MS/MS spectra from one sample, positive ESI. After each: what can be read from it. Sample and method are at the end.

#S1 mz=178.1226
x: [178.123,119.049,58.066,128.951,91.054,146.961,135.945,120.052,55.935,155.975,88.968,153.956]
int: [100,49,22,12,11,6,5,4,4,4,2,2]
ion: ["C11H16NO+ precursor","C8H7O+ (C3H9N lost)","C3H8N+ dimethyliminium",null,"C7H7+ (C4H9NO lost)",null,null,null,null,null,null,null]
-> Likely trimethyl(phenacyl)azanium, C[N+](C)(C)CC(=O)c1ccccc1 (C11H16NO, [M]+). Estimated probability 0.76. Elutes at 0.1 min.
Chance of each structure for C11H16NO [M]+: trimethyl(phenacyl)azanium, C[N+](C)(C)CC(=O)c1ccccc1: 76%; none of these: 24%

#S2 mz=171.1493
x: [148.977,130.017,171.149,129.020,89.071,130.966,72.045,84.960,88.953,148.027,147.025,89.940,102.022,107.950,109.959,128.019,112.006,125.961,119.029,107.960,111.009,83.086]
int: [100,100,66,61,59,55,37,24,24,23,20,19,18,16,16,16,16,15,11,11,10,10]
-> The ion is C9H19N2O+. This scan alone may not settle the call. Much of the strong signal is not assigned to this ion. Elutes at 0.2 min.

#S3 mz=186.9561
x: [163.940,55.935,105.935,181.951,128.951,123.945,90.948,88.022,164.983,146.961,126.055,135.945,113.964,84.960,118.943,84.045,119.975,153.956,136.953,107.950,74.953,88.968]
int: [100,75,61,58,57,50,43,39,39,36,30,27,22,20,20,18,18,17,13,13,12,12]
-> Likely inorganic or metal-containing ion. Estimated probability 0.80. Elutes at 0.1 min.

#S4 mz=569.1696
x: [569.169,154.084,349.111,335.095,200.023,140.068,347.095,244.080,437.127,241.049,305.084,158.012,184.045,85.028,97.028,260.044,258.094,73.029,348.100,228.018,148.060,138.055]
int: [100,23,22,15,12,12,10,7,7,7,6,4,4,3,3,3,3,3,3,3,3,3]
ion: ["C20H34NaO17+ precursor",null,null,"C11H20NaO10+",null,null,"C12H20NaO10+",null,"C15H26NaO13+ (C5H8O4 lost)","C14H9O4+","C10H18NaO9+",null,null,"C4H5O2+","C5H5O2+",null,null,"C3H5O2+",null,null,null,null]
-> C20H34NaO17+; most likely C20H34O17 as [M+Na]+. No structure assigned. This scan alone may not settle the call. Estimated probability 0.89. Elutes at 0.3 min.
Chance of each structure for C20H34O17 [M+Na]+: arabinotetraose, OCC1OC(OCC2OC(OCC3OC(OCC4OC(O)C(O)C4O)C(O)C3O)C(O)C2O)C(O)C1O: 12%; beta-Araf-(1->2)-Araf-(1->5)-Araf-(1->5)-Araf, OCC1OC(OC2C(OCC3OC(OCC4OC(O)C(O)C4O)C(O)C3O)OC(CO)C2O)C(O)C1O: 3%; none of these: 85%

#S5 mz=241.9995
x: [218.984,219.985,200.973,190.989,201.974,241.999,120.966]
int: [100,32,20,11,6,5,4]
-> Likely inorganic or metal-containing ion. Estimated probability 0.80. Elutes at 0.2 min.

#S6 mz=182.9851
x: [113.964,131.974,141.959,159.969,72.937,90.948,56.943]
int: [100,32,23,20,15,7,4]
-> Likely inorganic or metal-containing ion. Estimated probability 0.80. Elutes at 0.1 min.

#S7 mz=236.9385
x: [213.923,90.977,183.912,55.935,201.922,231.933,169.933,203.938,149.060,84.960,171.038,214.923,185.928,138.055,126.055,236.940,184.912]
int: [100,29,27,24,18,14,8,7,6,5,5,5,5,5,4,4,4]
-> Likely inorganic or metal-containing ion. Estimated probability 0.80. Elutes at 0.1 min.

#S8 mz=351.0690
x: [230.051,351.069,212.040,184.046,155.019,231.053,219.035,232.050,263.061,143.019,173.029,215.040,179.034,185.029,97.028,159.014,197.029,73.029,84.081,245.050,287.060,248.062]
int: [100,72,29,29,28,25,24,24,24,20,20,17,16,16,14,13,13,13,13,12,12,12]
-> Small ions: 84.081 C5H10N+, 73.029 C3H5O2+. Elutes at 0.3 min.

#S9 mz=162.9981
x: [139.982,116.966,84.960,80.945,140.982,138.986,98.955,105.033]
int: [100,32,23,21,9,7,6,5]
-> Likely inorganic or metal-containing ion. Estimated probability 0.80. Elutes at 0.1 min.

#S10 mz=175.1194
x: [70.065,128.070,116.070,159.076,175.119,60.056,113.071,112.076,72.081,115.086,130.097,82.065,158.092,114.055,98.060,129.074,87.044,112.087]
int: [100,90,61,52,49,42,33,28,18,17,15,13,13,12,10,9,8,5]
ion: ["C4H8N+ (C2H7N3O2 lost)",null,"C5H10NO2+ (CH5N3 lost)",null,"C6H15N4O2+ precursor",null,"C5H9N2O+ (CH6N2O lost)",null,"C4H10N+ (C2H5N3O2 lost)","C5H11N2O+ (CH4N2O lost)","C5H12N3O+ (CH3NO lost)","C5H8N+ (CH7N3O2 lost)","C6H12N3O2+ (NH3 lost)","C5H8NO2+ (CH7N3 lost)","C5H8NO+ (CH7N3O lost)",null,"C4H7O2+ (C2H8N4 lost)","C5H10N3+ (CH5NO2 lost)"]
-> Likely Arginine, NC(N)=NCCCC(N)C(=O)O (C6H14N4O2, [M+H]+). Estimated probability 0.89. Elutes at 0.3 min.
Chance of each structure for C6H14N4O2 [M+H]+: Arginine, NC(N)=NCCCC(N)C(=O)O: 89%; none of these: 11%

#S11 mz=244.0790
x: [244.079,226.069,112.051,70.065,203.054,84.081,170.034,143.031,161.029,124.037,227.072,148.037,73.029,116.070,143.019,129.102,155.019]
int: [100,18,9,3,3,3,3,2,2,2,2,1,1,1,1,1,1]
ion: ["C8H15NNaO6+ precursor","C8H13NNaO5+ (H2O lost)",null,"C4H8N+ (C4H7NaO6 lost)","C6H12NaO6+ (C2H3N lost)","C5H10N+ (C3H5NaO6 lost)",null,"C4H8NaO4+ (C4H7NO2 lost)",null,"C4H7NNaO2+ (C4H8O4 lost)",null,null,"C3H5O2+ (C5H10NNaO4 lost)","C5H10NO2+ (C3H5NaO4 lost)",null,null,null]
-> Tentatively N-acetylglucosamine, CC(=O)NC1C(O)OC(CO)C(O)C1O or a related isomer (C8H15NO6, [M+Na]+). Likely class: Organooxygen compounds. Estimated probability 0.54. Elutes at 0.3 min.
Chance of each structure for C8H15NO6 [M+Na]+: N-acetylglucosamine, CC(=O)NC1C(O)OC(CO)C(O)C1O: 36%; N-Acetyl-D-Mannosamine, CC(=O)NC(C=O)C(O)C(O)C(O)CO: 12%; none of these: 52%

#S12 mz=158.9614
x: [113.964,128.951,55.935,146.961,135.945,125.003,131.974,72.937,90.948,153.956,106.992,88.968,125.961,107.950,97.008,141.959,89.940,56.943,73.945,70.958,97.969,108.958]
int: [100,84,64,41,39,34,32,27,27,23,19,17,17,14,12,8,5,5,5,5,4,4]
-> Likely inorganic or metal-containing ion. Estimated probability 0.80. Elutes at 0.1 min.

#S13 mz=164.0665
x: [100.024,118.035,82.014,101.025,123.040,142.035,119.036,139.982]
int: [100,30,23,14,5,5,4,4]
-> Likely magnesium adduct ion: MgC6H10N3O+. Estimated probability 0.87. Elutes at 0.2 min.

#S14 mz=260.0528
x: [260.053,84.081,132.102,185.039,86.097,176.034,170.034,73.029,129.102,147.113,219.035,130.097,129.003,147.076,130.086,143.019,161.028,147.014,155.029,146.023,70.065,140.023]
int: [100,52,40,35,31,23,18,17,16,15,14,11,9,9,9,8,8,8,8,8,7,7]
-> Small ions: 73.029 C3H5O2+, 70.065 C4H8N+. Elutes at 0.3 min.

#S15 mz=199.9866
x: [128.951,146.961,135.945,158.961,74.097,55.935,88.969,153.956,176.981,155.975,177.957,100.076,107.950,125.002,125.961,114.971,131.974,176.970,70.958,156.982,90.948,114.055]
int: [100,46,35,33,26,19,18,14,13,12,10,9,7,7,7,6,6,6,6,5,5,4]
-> Likely inorganic or metal-containing ion. Estimated probability 0.80. Elutes at 0.1 min.

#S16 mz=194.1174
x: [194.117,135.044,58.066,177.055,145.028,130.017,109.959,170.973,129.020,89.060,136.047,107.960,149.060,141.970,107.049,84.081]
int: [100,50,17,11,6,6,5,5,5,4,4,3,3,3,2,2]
ion: ["C11H16NO2+ precursor","C8H7O2+ (C3H9N lost)","C3H8N+ (C8H8O2 lost)",null,null,null,null,null,null,null,null,null,"C9H9O2+ (C2H7N lost)",null,"C7H7O+ (C4H9NO lost)","C5H10N+ (C6H6O2 lost)"]
-> C11H16NO2+; most likely C11H15NO2 as [M+H]+. No structure assigned. This scan alone may not settle the call. Estimated probability 0.83. Elutes at 0.2 min.

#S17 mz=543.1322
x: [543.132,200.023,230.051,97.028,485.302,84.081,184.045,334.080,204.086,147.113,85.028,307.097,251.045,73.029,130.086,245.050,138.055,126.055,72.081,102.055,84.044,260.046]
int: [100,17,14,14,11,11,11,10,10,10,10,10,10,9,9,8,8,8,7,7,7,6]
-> Small ions: 147.113 C6H15N2O2+, 102.055 C4H8NO2+, 85.028 C4H5O2+, 84.081 C5H10N+, 84.044 C4H6NO+, 73.029 C3H5O2+, 72.081 C4H10N+. Ranked ion formulas (unconfirmed): C17H28N4O14P+ 0.11. Elutes at 0.3 min.

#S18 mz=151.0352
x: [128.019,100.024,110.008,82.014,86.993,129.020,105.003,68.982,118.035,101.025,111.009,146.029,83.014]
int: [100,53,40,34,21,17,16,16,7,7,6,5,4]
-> Likely magnesium adduct ion: MgC5H7N2O2+. Estimated probability 0.79. Elutes at 0.2 min.

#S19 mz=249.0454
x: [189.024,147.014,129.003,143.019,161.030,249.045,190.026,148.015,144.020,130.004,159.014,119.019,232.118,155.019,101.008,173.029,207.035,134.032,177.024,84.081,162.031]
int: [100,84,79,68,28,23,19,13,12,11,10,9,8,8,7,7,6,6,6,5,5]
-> Neutral losses: C2H4O2 to 189.024. Elutes at 0.3 min.

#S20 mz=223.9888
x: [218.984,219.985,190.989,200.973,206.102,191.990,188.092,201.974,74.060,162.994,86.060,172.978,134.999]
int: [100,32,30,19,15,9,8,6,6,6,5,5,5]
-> Likely metal adduct ion. Estimated probability 0.58. Elutes at 0.2 min.

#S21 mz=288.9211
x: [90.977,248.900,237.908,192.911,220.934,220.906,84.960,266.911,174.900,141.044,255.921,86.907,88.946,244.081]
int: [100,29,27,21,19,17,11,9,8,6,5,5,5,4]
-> Likely inorganic or metal-containing ion. Estimated probability 0.80. Elutes at 0.1 min.

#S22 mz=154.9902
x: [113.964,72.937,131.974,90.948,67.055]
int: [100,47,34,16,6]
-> Likely inorganic or metal-containing ion. Estimated probability 0.80. Elutes at 0.1 min.

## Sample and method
Organism: Mus musculus
Acquired on: Q Exactive
Method: C18 UHPLC, Q Exactive, positive mode
Material: feces
Strain: C57BL/6N
Dataset: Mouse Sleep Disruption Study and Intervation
